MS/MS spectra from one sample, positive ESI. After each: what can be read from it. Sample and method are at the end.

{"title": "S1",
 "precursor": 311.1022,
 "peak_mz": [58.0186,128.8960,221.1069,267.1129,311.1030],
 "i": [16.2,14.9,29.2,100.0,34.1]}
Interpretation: C17H15N2O4+; most likely C17H14N2O4 as [M+H]+. No structure assigned. It comes off at 339 s. Energy setting: 50.
Chance of each structure for C17H14N2O4 [M+H]+: Cc1ccc2nc(-c3ccc(C(=O)O)cc3)c(CC(=O)O)n2c1 (in silico) 0.13; Cc1ccc(-c2nc3ccc(C(=O)O)cn3c2CC(=O)O)cc1 (in silico) 0.03; other 0.84
Fragment ions: 221.1069: C15H13N2+; 267.1129: C16H15N2O2+; 311.1030: precursor

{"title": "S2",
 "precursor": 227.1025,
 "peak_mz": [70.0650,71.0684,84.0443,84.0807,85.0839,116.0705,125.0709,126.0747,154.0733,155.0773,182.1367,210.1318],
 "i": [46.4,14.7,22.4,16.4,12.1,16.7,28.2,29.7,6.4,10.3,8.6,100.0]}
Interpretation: Ion formula C10H15N2O4+; adduct and structure open. A better scan would help confirm this. The spectrum may be mixed. It comes off at 339 s. Energy setting: 50.

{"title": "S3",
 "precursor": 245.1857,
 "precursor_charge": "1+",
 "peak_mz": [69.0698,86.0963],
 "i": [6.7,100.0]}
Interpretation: [M+H]+ of C12H24N2O3; a weak lead is H-Leu-Ile-OH, CCC(C)C(NC(=O)C(N)CC(C)C)C(=O)O or something close to it. It comes off at 337 s. Energy setting: 50.
Fragment ions: 69.0698: C5H9+; 86.0963: C5H12N+

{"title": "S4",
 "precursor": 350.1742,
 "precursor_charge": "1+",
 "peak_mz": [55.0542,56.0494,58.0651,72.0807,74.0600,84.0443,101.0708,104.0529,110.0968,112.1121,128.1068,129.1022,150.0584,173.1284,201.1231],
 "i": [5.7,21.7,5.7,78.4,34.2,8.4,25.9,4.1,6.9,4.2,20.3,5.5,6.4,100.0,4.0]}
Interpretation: [M+H]+ of C14H27N3O5S; a weak lead is Thr-Val-Met, CSCCC(NC(=O)C(NC(=O)C(N)C(C)O)C(C)C)C(=O)O or something close to it. Class: Carboxylic acids and derivatives. It comes off at 337 s. Energy setting: 50.
Chance of each structure for C14H27N3O5S [M+H]+: Thr-Val-Met, CSCCC(NC(=O)C(NC(=O)C(N)C(C)O)C(C)C)C(=O)O 0.68; Val-Thr-Met, CSCCC(NC(=O)C(NC(=O)C(N)C(C)C)C(C)O)C(=O)O 0.05; other 0.27
Fragment ions: 55.0542: C4H7+; 56.0494: C3H6N+; 58.0651: C3H8N+; 72.0807: C4H10N+; 74.0600: C3H8NO+; 84.0443: C4H6NO+; 101.0708: C4H9N2O+; 104.0529: C4H10NS+; 110.0968: C7H12N+; 112.1121: C7H14N+; 128.1068: C7H14NO+; 129.1022: C6H13N2O+; 150.0584: C5H12NO2S+; 173.1284: C8H17N2O2+; 201.1231: C9H17N2O3+

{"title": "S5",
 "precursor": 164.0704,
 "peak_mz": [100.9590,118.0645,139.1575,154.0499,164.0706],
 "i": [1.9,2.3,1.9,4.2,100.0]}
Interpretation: C9H10NO2+; most likely C9H9NO2 as [M+H]+. No structure assigned. It comes off at 340 s. Energy setting: 50.

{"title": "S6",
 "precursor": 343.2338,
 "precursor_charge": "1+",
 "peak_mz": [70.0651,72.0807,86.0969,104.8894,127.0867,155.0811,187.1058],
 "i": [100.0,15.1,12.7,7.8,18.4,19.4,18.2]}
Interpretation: C16H31N4O4+; most likely C16H30N4O4 as [M+H]+. No structure assigned. It comes off at 339 s. Energy setting: 50.
Fragment ions: 70.0651: C4H8N+; 72.0807: C4H10N+; 86.0969: C5H12N+; 127.0867: C6H11N2O+; 155.0811: C7H11N2O2+

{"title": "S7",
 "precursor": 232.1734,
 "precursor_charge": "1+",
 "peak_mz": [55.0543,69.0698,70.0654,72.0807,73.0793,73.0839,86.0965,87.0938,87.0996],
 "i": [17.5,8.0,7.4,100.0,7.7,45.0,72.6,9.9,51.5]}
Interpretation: [M+H]+ of C11H22N2O3; a weak lead is ValylIsoleucine, CCC(C)C(NC(=O)C(N)C(C)C)C(=O)O or something close to it. Class: Carboxylic acids and derivatives. What was isolated is the M+1 isotope of that ion. It comes off at 338 s. Energy setting: 50.

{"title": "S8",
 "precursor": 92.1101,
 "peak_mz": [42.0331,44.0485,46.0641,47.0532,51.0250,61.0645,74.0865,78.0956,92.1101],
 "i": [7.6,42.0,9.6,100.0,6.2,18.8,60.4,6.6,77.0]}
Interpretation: Neutral losses: C2H7N to 47.0532. It comes off at 338 s. Energy setting: 50.

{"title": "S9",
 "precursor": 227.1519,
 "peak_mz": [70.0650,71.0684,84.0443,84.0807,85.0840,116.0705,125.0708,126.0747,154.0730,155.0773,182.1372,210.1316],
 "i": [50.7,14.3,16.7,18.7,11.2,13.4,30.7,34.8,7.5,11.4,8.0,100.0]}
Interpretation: Low-mass fragments fit 125.0708 C6H9N2O+, 116.0705 C5H10NO2+, 84.0807 C5H10N+, 84.0443 C4H6NO+, 70.0650 C4H8N+. The spectrum may be mixed. It comes off at 338 s. Energy setting: 50.

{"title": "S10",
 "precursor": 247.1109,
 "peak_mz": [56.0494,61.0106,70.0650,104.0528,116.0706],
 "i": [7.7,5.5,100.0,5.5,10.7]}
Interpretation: Likely Methionylproline, CSCCC(N)C(=O)N1CCCC1C(=O)O or a close isomer (C10H18N2O3S, [M+H]+). Class: Carboxylic acids and derivatives. It comes off at 337 s. Energy setting: 50.
Chance of each structure for C10H18N2O3S [M+H]+: Methionylproline, CSCCC(N)C(=O)N1CCCC1C(=O)O 0.73; Prolyl-Methionine, CSCCC(NC(=O)C1CCCN1)C(=O)O 0.04; other 0.23
Fragment ions: 56.0494: C3H6N+; 61.0106: C2H5S+; 70.0650: C4H8N+; 104.0528: C4H10NS+; 116.0706: C5H10NO2+

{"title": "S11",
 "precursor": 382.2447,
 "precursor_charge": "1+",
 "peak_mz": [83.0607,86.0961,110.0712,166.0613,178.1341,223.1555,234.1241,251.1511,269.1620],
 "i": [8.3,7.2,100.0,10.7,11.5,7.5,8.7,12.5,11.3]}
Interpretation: [M+H]+ of C18H31N5O4; a weak lead is CCC(C)C(N)C(=O)NC(Cc1cnc[nH]1)C(=O)NC(CC(C)C)C(=O)O or something close to it. Class: Polypeptides. It comes off at 339 s. Energy setting: 50.
Chance of each structure for C18H31N5O4 [M+H]+: CC(C)CC(N)C(=O)NC(Cc1cnc[nH]1)C(=O)NC(CC(C)C)C(=O)O 0.15; CCC(C)C(NC(=O)C(Cc1cnc[nH]1)NC(=O)C(N)CC(C)C)C(=O)O 0.09; CCC(C)C(N)C(=O)NC(Cc1cnc[nH]1)C(=O)NC(CC(C)C)C(=O)O 0.05; CCC(C)C(N)C(=O)NC(Cc1cnc[nH]1)C(=O)NC(C(=O)O)C(C)CC 0.04; other 0.67
Fragment ions: 83.0607: C4H7N2+; 86.0961: C5H12N+; 110.0712: C5H8N3+; 166.0613: C7H8N3O2+; 178.1341: C10H16N3+; 223.1555: C11H19N4O+; 234.1241: C12H16N3O2+; 251.1511: C14H21NO3+•; 269.1620: C14H23NO4+•

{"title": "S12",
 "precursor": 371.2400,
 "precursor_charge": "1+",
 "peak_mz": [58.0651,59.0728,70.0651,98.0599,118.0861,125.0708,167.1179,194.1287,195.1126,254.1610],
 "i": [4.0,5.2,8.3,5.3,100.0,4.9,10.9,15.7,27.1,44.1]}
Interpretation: Tentative formulas, best first: C16H31N6O4+, score 0.56. Top candidate: [M+H]+ of C16H30N6O4. Under C16H31N6O4+: peaks explained: 254.1610 C11H20N5O2+, 195.1126 C10H15N2O2+, 194.1287 C10H16N3O+, 167.1179 C9H15N2O+, 125.0708 C6H9N2O+, 118.0861 C5H12NO2+, 98.0599 C5H8NO+, 70.0651 C4H8N+, 58.0651 C3H8N+. It comes off at 337 s. Energy setting: 50.

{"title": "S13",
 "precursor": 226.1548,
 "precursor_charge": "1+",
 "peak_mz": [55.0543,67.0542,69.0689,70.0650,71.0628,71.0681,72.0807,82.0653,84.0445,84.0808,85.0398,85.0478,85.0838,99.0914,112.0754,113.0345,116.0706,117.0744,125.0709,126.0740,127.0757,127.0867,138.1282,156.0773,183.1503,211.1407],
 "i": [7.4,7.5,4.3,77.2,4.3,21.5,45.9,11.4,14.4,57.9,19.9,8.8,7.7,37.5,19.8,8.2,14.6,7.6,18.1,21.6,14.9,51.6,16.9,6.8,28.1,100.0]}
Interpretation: Ion formula C11H20N3O2+; adduct and structure open. It comes off at 338 s. Energy setting: 50.
Fragment ions: 55.0543: C4H7+; 67.0542: C5H7+; 69.0689: C5H9+; 70.0650: C4H8N+; 72.0807: C4H10N+; 82.0653: C5H8N+; 84.0445: C4H6NO+; 84.0808: C5H10N+; 85.0398: C3H5N2O+; 99.0914: C5H11N2+; 112.0754: C6H10NO+; 113.0345: C4H5N2O2+; 116.0706: C5H10NO2+; 125.0709: C6H9N2O+; 127.0757: C7H11O2+; 127.0867: C6H11N2O+; 138.1282: C9H16N+; 156.0773: C6H10N3O2+

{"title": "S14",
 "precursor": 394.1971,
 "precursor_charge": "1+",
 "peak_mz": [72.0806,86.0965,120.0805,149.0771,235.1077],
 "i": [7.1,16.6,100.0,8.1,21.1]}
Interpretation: C19H28N3O6+; most likely C19H27N3O6 as [M+H]+. No structure assigned. It comes off at 339 s. Energy setting: 50.
Chance of each structure for C19H27N3O6 [M+H]+: Asp-Phe-Leu, CC(C)CC(NC(=O)C(Cc1ccccc1)NC(=O)C(N)CC(=O)O)C(=O)O 0.06; Phe-Asp-Leu, CC(C)CC(NC(=O)C(CC(=O)O)NC(=O)C(N)Cc1ccccc1)C(=O)O 0.04; Phe-Asp-Ile, CCC(C)C(NC(=O)C(CC(=O)O)NC(=O)C(N)Cc1ccccc1)C(=O)O 0.04; other 0.86
Fragment ions: 72.0806: C4H10N+; 86.0965: C5H12N+; 120.0805: C8H10N+; 235.1077: C12H15N2O3+

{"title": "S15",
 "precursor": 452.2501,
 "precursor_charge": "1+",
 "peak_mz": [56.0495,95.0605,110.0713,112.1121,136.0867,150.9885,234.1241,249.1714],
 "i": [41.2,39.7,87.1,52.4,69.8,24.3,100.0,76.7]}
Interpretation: Best ion formula, uncertain: C21H34N5O6+. A better scan would help confirm this. It comes off at 339 s. Energy setting: 50.
Fragment ions: 56.0495: C3H6N+; 95.0605: C5H7N2+; 110.0713: C5H8N3+; 112.1121: C7H14N+; 136.0867: C7H10N3+; 234.1241: C12H16N3O2+; 249.1714: C13H21N4O+

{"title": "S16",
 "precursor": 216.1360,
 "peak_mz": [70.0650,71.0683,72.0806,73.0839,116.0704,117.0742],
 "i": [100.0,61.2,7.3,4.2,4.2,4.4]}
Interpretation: Low-mass fragments fit 72.0806 C4H10N+, 70.0650 C4H8N+. The spectrum may be mixed. It comes off at 340 s. Energy setting: 50.

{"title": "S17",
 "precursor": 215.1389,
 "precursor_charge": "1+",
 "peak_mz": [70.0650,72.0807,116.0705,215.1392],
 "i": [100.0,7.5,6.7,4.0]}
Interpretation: Likely H-Pro-Val-OH, CC(C)C(NC(=O)C1CCCN1)C(=O)O or a close isomer (C10H18N2O3, [M+H]+). Class: Carboxylic acids and derivatives. It comes off at 339 s. Energy setting: 50.
Chance of each structure for C10H18N2O3 [M+H]+: H-Pro-Val-OH, CC(C)C(NC(=O)C1CCCN1)C(=O)O 0.78; other 0.22
Fragment ions: 70.0650: C4H8N+; 72.0807: C4H10N+; 116.0705: C5H10NO2+; 215.1392: precursor

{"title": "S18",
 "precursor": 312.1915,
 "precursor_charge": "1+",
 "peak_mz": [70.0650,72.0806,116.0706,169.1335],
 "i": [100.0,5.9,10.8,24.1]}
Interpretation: [M+H]+ of C15H25N3O4; a weak lead is Pro-Val-Pro, CC(C)C(NC(=O)C1CCCN1)C(=O)N1CCCC1C(=O)O or something close to it. Class: Carboxylic acids and derivatives. It comes off at 337 s. Energy setting: 50.
Chance of each structure for C15H25N3O4 [M+H]+: Pro-Val-Pro, CC(C)C(NC(=O)C1CCCN1)C(=O)N1CCCC1C(=O)O 0.64; Val-pro-pro, CC(C)C(N)C(=O)N1CCCC1C(=O)N1CCCC1C(=O)O 0.06; other 0.30
Fragment ions: 70.0650: C4H8N+; 72.0806: C4H10N+; 116.0706: C5H10NO2+; 169.1335: C9H17N2O+

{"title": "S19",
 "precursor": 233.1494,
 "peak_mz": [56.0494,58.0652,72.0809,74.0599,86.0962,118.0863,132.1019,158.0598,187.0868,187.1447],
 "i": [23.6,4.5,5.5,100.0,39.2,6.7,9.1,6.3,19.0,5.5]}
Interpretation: C10H21N2O4+; most likely C10H20N2O4 as [M+H]+. No structure assigned. Class: Carboxylic acids and derivatives. It comes off at 339 s. Energy setting: 50.
Chance of each structure for C10H20N2O4 [M+H]+: Threonylleucine, CC(C)CC(NC(=O)C(N)C(C)O)C(=O)O 0.30; Thr-Ile, CCC(C)C(NC(=O)C(N)C(C)O)C(=O)O 0.10; other 0.60
Fragment ions: 56.0494: C3H6N+; 58.0652: C3H8N+; 72.0809: C4H10N+; 74.0599: C3H8NO+; 86.0962: C5H12N+; 118.0863: C5H12NO2+; 132.1019: C6H14NO2+; 187.1447: C9H19N2O2+

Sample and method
Acquired on: Thermo Orbitrap Exploris 240
Run type: pooled QC
Sample metadata: material: Bacterial cells
Project: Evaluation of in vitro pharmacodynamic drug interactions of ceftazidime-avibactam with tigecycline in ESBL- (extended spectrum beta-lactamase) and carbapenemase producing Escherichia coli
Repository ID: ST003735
